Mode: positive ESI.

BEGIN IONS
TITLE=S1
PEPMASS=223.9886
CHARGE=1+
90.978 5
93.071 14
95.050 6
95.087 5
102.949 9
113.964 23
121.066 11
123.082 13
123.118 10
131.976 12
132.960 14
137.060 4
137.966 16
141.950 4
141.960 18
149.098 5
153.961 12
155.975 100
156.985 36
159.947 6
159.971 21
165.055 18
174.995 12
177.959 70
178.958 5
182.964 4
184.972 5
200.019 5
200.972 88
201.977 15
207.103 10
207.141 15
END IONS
Likely inorganic or metal-containing ion. Retention 35 s.

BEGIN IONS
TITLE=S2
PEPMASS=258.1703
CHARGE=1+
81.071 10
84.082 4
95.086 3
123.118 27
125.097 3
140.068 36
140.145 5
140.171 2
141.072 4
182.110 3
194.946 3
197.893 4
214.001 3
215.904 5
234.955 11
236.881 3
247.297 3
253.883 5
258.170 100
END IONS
Best ion formula, uncertain: C13H24NO4+. A better scan would help confirm this. Retention 36 s.

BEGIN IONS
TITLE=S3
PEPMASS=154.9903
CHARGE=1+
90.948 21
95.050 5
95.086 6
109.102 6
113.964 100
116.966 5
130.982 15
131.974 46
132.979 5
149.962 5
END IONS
Likely inorganic or metal-containing ion. Retention 37 s.

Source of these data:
Listed for the study as a whole: Homo sapiens, environmental samples
Instrument: Orbitrap (Q-Exactive)
Study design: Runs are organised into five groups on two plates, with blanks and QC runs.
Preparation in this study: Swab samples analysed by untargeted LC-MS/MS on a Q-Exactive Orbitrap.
Material: swab
